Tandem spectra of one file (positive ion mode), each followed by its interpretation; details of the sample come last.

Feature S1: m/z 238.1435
69.0702:54[C5H9+] 72.0810:58[C4H10N+] 79.0543:107[C6H7+] 81.0700:53[C6H9+] 86.0964:198[C5H12N+] 95.0855:72[C7H11+] 105.0698:55[C8H9+] 107.0490:146[C7H7O+] 107.0855:53[C8H11+] 135.0440:217[C8H7O2+] 153.0549:60[C8H9O3+] 154.0862:88[C8H12NO2+] 179.0702:77[C10H11O3+] 238.1436:999[C13H20NO3+ (precursor)]
Result: C13H20NO3+; most likely C13H19NO3 as [M+H]+. No structure assigned. (p = 0.81). Retention time: 3.6 min.

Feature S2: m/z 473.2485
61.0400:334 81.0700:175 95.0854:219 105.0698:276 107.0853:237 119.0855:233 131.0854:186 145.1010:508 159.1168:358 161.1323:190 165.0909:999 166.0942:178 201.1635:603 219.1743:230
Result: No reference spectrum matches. Ranked ion formulas (unconfirmed): C22H37N2O9+, score 0.62. Assuming C22H37N2O9+: fragment formulas: 219.1743 C15H23O+, 201.1635 C15H21+, 165.0909 C10H13O2+, 161.1323 C12H17+, 159.1168 C12H15+, 145.1010 C11H13+, 131.0854 C10H11+, 119.0855 C9H11+, 107.0853 C8H11+, 105.0698 C8H9+, 95.0854 C7H11+, 81.0700 C6H9+. Retention time: 3.6 min.

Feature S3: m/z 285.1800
61.0400:181 69.0701:198[C5H9+] 84.0444:344[C4H6NO+] 85.0284:528[C4H5O2+] 129.0655:254[C5H9N2O2+] 130.0498:999[C5H8NO3+] 139.1116:187[C9H15O+] 143.0813:154[C6H11N2O2+] 144.0654:461[C6H10NO3+] 147.0763:471[C5H11N2O3+] 161.0959:302[C11H13O+] 189.0907:248[C12H13O2+] 207.1014:189[C12H15O3+] 285.1802:252[C14H25N2O4+ (precursor)]
Result: A weak lead: FA 9:1 amide of glutamine, C14H24N2O4, [M+H]+. (p = 0.56). Retention time: 3.7 min.

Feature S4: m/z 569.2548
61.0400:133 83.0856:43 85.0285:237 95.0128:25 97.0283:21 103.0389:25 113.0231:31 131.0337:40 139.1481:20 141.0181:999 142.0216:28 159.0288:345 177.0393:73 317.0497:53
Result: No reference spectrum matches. Formula: undetermined. Small ions: 159.0288 C6H7O5+, 85.0285 C4H5O2+. Retention time: 3.7 min.

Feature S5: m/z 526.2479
83.0856:79[C6H11+] 85.0284:276[C4H5O2+] 86.0964:152 141.0181:999[C6H5O4+] 159.0288:366[C6H7O5+] 253.1947:105[C19H25+] 271.2052:138[C19H27O+] 287.1997:126[C19H27O2+] 313.2150:105[C21H29O2+] 331.2263:255[C21H31O3+] 332.1854:107[C19H26NO4+] 332.2289:119 349.2373:542[C21H33O4+] 350.2404:230
Result: C22H40NO13+; most likely C22H36O13 as [M+NH4]+. No structure assigned. A better scan would help confirm this. (p = 0.89). Retention time: 3.7 min.

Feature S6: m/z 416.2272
57.0703:104[C4H9+] 67.0545:85[C5H7+] 74.0966:59[C4H12N+] 81.0700:187[C6H9+] 85.0285:39 107.0854:33 121.1012:47[C9H13+] 123.1167:135[C9H15+] 141.0181:61[C6H5O4+] 149.0962:61[C10H13O+] 166.1225:82[C10H16NO+] 222.1852:258[C14H24NO+] 240.1956:999[C14H26NO2+] 241.1989:71
Result: C20H34NO8+; most likely C20H33NO8 as [M+H]+. No structure assigned. (p = 0.80). Retention time: 3.7 min.

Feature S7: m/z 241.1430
69.0701:131[C5H9+] 81.0700:62[C6H9+] 85.0285:999[C4H5O2+] 93.0698:56[C7H9+] 95.0854:71[C7H11+] 105.0336:51[C7H5O+] 111.1169:59[C8H15+] 121.0647:239[C8H9O+] 135.0804:111[C9H11O+] 139.1116:76[C9H15O+] 163.0752:110[C10H11O2+] 177.0912:80[C11H13O2+] 181.0859:826[C10H13O3+] 223.0966:70
Result: C13H21O4+; most likely C13H20O4 as [M+H]+. No structure assigned. (p = 0.78). Retention time: 3.7 min.

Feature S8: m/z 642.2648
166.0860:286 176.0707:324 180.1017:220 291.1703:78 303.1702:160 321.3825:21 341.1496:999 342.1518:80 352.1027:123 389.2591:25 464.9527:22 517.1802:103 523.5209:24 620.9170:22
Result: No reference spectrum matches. Ranked ion formulas (unconfirmed): C32H40N3O11+, score 0.14. Retention time: 3.7 min.

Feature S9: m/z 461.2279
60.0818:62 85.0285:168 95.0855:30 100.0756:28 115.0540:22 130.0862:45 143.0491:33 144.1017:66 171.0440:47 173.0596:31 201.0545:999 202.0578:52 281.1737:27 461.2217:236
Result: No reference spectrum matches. Ranked ion formulas (unconfirmed): C24H33N2O7+, score 0.51. Assuming C24H33N2O7+: peaks explained: 201.0545 C12H9O3+, 171.0440 C11H7O2+, 144.1017 C7H14NO2+, 130.0862 C6H12NO2+, 85.0285 C4H5O2+. Retention time: 3.7 min.

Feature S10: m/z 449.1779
93.0698:117[C7H9+] 111.0440:173[C6H7O2+] 135.1167:203[C10H15+] 149.1325:97[C11H17+] 159.1168:113[C12H15+] 167.1429:106[C11H19O+] 177.1274:131[C12H17O+] 189.0544:382[C11H9O3+] 195.1378:736[C12H19O2+] 199.0211:282[C6H8NaO6+] 213.1481:106[C12H21O3+] 217.0319:195[C6H10NaO7+] 273.1457:260[C15H22NaO3+] 274.1432:999
Result: C21H30NaO9+; most likely C21H30O9 as [M+Na]+. No structure assigned. (p = 0.98). Retention time: 3.7 min.

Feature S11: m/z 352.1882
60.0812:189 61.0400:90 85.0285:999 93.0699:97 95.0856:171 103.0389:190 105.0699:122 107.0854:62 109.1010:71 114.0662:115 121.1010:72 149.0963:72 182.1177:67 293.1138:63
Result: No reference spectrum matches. Formula: undetermined. Small ions: 149.0963 C10H13O+, 121.1010 C9H13+, 114.0662 C4H8N3O+, 109.1010 C8H13+, 107.0854 C8H11+, 105.0699 C8H9+, 103.0389 C4H7O3+, 95.0856 C7H11+, 93.0699 C7H9+, 85.0285 C4H5O2+, 60.0812 C3H10N+. Often a marker: 85.0285 (the acylcarnitine marker); isomers are possible. Retention time: 3.8 min.

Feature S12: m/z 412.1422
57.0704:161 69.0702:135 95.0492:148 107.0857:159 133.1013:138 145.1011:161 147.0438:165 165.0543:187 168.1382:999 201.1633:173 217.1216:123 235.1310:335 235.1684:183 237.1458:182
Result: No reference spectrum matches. Formula: undetermined. Small ions: 168.1382 C10H18NO+, 145.1011 C11H13+, 133.1013 C10H13+, 107.0857 C8H11+, 95.0492 C6H7O+, 69.0702 C5H9+, 57.0704 C4H9+. Retention time: 3.8 min.

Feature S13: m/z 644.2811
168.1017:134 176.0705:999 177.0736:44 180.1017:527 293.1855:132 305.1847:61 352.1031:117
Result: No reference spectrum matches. Ranked ion formulas (unconfirmed): C32H42N3O11+, score 0.09. Retention time: 3.8 min.

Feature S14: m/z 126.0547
71.0495:34[C4H7O+] 80.0496:194[C5H6N+] 81.0336:178[C5H5O+] 84.0445:66[C4H6NO+] 84.0808:80 84.9597:110 85.0396:51 96.0681:88 97.0760:124 98.0600:80[C5H8NO+] 108.0443:709[C6H6NO+] 109.0283:68[C6H5O2+] 109.0477:40 126.0549:999[C6H8NO2+ (precursor)]
Result: C6H8NO2+; most likely C6H7NO2 as [M+H]+. No structure assigned. (p = 0.87). Retention time: 3.8 min.

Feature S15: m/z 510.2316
70.0654:107[C4H8N+] 86.0966:55[C5H12N+] 88.0757:663[C4H10NO+] 109.1013:36 114.0551:58[C5H8NO2+] 123.0440:108[C7H7O2+] 161.1327:35 212.1642:92[C12H22NO2+] 224.1662:63 255.2112:97[C19H27+] 256.2137:33 288.1589:58[C17H22NO3+] 334.2008:999[C19H28NO4+] 335.2056:98
Result: C25H36NO10+; most likely C25H35NO10 as [M+H]+. No structure assigned. (p = 0.86). Retention time: 3.8 min.

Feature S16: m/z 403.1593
81.0700:29 85.0285:71[C4H5O2+] 95.0855:25 114.0663:56 133.1009:61[C10H13+] 147.1172:33 168.1017:66 193.1226:59[C12H17O2+] 227.1279:999[C12H19O4+] 228.1311:52 293.1856:20 331.2087:553 332.2124:27
Result: C18H27O10+; most likely C18H26O10 as [M+H]+. No structure assigned. (p = 0.81). Retention time: 3.8 min.

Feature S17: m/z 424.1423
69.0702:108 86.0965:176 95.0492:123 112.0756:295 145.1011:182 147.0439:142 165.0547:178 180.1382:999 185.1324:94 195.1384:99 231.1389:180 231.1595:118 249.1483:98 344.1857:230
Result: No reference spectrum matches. Ranked ion formulas (unconfirmed): C20H26NO7S+, score 0.72; C16H26NO12+, score 0.19. Assuming C20H26NO7S+: peaks explained: 344.1857 C20H26NO4+, 249.1483 C15H21O3+, 231.1389 C15H19O2+, 195.1384 C12H19O2+, 185.1324 C14H17+, 180.1382 C11H18NO+, 165.0547 C9H9O3+, 147.0439 C9H7O2+, 145.1011 C11H13+, 95.0492 C6H7O+, 69.0702 C5H9+. Mass differences fit SO3 to 344.1857. Retention time: 3.9 min.

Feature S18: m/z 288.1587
67.0545:63[C5H7+] 77.0057:515 81.0700:167[C6H9+] 85.0284:57[C4H5O2+] 94.0321:503 115.0541:60[C9H7+] 123.1167:174[C9H15+] 143.0491:69[C10H7O+] 169.1222:68[C10H17O2+] 171.0442:65[C11H7O2+] 173.0597:34 201.0544:999[C12H9O3+] 202.0575:73 244.1360:50
Result: Best ion formula, uncertain: C17H22NO3+. (p = 0.61). Retention time: 3.9 min.

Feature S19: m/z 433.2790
57.0704:229[C4H9+] 69.0701:246[C5H9+] 81.0700:352[C6H9+] 83.0856:301[C6H11+] 95.0854:536[C7H11+] 97.1012:223[C7H13+] 109.1011:539[C8H13+] 123.1166:273[C9H15+] 137.1324:435[C10H17+] 141.0181:364[C6H5O4+] 151.1481:211[C11H19+] 191.1063:239[C12H15O2+] 239.2368:999[C16H31O+] 257.2473:763[C16H33O2+]
Result: Best ion formula, uncertain: C22H41O8+. (p = 0.60). Retention time: 3.9 min.

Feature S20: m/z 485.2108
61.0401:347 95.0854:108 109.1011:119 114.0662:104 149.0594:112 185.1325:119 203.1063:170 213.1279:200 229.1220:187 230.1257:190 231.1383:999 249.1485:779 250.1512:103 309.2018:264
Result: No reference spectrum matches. Formula: undetermined. Small ions: 114.0662 C4H8N3O+, 109.1011 C8H13+, 95.0854 C7H11+. Retention time: 3.9 min.

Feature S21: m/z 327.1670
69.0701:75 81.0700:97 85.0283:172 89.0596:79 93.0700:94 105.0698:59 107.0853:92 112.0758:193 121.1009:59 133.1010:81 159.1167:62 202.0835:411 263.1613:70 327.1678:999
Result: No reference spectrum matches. Formula: undetermined. Small ions: 159.1167 C12H15+, 133.1010 C10H13+, 121.1009 C9H13+, 112.0758 C6H10NO+, 107.0853 C8H11+, 105.0698 C8H9+, 93.0700 C7H9+, 89.0596 C4H9O2+, 85.0283 C4H5O2+, 81.0700 C6H9+, 69.0701 C5H9+. Often a marker: 89.0596 (polyethylene glycol unit); isomers are possible. Retention time: 3.9 min.

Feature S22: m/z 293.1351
69.0701:435[C5H9+] 95.0855:171[C7H11+] 97.0647:203[C6H9O+] 107.0855:190[C8H11+] 135.1167:681[C10H15+] 143.0883:168 153.1273:999[C10H17O+] 154.1306:168 171.1378:197[C10H19O2+] 201.0544:171 202.0577:210 203.0603:434 275.1305:320 293.1350:758[C14H22NaO5+ (precursor)]
Result: Best ion formula, uncertain: C14H22NaO5+. This ion alone may not settle the call. (p = 0.89). Retention time: 3.9 min.

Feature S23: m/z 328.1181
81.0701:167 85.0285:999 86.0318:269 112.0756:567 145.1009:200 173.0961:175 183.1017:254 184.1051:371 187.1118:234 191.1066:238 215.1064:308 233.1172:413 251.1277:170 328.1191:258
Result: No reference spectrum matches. Ranked ion formulas (unconfirmed): C18H18NO5+, score 0.50. Assuming C18H18NO5+: fragments: 215.1064 C14H15O2+, 191.1066 C12H15O2+, 187.1118 C13H15O+, 173.0961 C12H13O+, 145.1009 C11H13+, 112.0756 C6H10NO+, 85.0285 C4H5O2+, 81.0701 C6H9+. Retention time: 4.0 min.

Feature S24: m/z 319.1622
81.0700:203[C6H9+] 86.0965:209[C5H12N+] 93.0698:189[C7H9+] 95.0854:244[C7H11+] 107.0855:139[C8H11+] 109.1011:131[C8H13+] 111.0805:123[C7H11O+] 121.1015:116[C9H13+] 122.0270:190 123.0530:108[C4H8N2NaO+] 125.0960:288[C8H13O+] 130.0497:226[C5H8NO3+] 145.1011:134[C11H13+] 319.1623:999[C15H24N2NaO4+ (precursor)]
Result: Best ion formula, uncertain: C15H24N2NaO4+. This ion alone may not settle the call. (p = 0.74). Retention time: 4.0 min.

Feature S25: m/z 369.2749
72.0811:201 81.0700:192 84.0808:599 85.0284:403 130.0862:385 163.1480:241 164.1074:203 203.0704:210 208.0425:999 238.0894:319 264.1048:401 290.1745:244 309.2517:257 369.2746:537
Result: The ion is C20H37N2O4+. A better scan would help confirm this. Retention time: 4.0 min.

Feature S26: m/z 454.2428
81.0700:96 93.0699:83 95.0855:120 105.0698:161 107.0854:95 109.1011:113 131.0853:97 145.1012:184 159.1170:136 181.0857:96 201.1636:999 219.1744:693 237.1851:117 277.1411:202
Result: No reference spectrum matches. Formula: undetermined. Small ions: 159.1170 C12H15+, 145.1012 C11H13+, 131.0853 C10H11+, 109.1011 C8H13+, 107.0854 C8H11+, 105.0698 C8H9+, 95.0855 C7H11+, 93.0699 C7H9+, 81.0700 C6H9+. Retention time: 4.0 min.

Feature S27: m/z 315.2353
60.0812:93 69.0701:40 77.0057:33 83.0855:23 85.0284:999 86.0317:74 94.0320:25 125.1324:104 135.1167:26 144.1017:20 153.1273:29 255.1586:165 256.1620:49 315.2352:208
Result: Best ion formula, uncertain: C17H32NO4+. The selected precursor is its M+1 isotope peak. (p = 0.75). Retention time: 4.0 min.

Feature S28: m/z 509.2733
81.0699:271[C6H9+] 85.0285:201[C4H5O2+] 95.0855:187[C7H11+] 109.1011:172[C8H13+] 141.0181:196[C6H5O4+] 159.1168:197[C12H15+] 187.1119:100[C13H15O+] 249.0577:499 255.2108:97[C19H27+] 279.2090:407 297.2205:631[C21H29O+] 315.2319:999[C21H31O2+] 333.2041:240 333.2422:717[C21H33O3+]
Result: Best ion formula, uncertain: C27H41O9+. (p = 0.56). Retention time: 4.0 min.

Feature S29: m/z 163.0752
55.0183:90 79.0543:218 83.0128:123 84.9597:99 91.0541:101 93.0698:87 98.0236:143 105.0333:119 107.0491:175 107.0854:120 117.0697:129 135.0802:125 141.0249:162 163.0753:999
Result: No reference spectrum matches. Formula: undetermined. Mass differences fit CO to 135.0802, CH2O2 to 117.0697. Small ions: 135.0802 C9H11O+, 117.0697 C9H9+, 107.0854 C8H11+, 107.0491 C7H7O+, 93.0698 C7H9+, 91.0541 C7H7+, 83.0128 C4H3O2+, 79.0543 C6H7+, 55.0183 C3H3O+. Often a marker: 91.0541 (benzyl or tropylium); isomers are possible. Retention time: 4.1 min.

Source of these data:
Organism or sample type: Homo sapiens
Instrument: Q Exactive
Study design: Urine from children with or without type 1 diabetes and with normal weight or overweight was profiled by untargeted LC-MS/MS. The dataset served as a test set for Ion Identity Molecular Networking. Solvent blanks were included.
Clinical group: no diabetes, overweight
Method: C18 RP-UHPLC, positive mode, Q Exactive
Material: urine
Study: IIN - Seed Urine Data
Accession: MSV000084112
